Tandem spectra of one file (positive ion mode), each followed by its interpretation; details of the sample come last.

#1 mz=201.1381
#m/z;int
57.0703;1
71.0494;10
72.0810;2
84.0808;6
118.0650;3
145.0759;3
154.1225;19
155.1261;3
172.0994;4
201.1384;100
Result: Best ion formula, uncertain: C13H17N2+. tR 3.0 min.

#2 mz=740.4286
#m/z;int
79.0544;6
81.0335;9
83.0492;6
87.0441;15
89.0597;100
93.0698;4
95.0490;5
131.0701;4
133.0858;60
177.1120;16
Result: Small ions: 89.0597 C4H9O2+, 87.0441 C4H7O2+, 83.0492 C5H7O+, 81.0335 C5H5O+, 79.0544 C6H7+. Often a marker: 89.0597 (polyethylene glycol unit); isomers are possible. tR 3.0 min.

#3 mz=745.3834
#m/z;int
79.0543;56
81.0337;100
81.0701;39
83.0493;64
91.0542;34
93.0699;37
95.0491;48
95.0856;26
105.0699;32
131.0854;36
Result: Candidate ion formulas, none certain: C33H61O18+, score 0.70. Top candidate: [M+H]+ of C33H60O18. Assuming C33H61O18+: fragment formulas: 131.0854 C10H11+, 105.0699 C8H9+, 95.0856 C7H11+, 95.0491 C6H7O+, 93.0699 C7H9+, 91.0542 C7H7+, 83.0493 C5H7O+, 81.0701 C6H9+, 81.0337 C5H5O+, 79.0543 C6H7+. tR 3.0 min.

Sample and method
Sample origin: Homo sapiens
Instrument: Q Exactive
Study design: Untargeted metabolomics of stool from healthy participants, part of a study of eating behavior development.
Method: C18 RP-UHPLC, Q Exactive, positive mode
Material: stool
Clinical group: healthy
Extract: ethanol-water (9:1)
Study: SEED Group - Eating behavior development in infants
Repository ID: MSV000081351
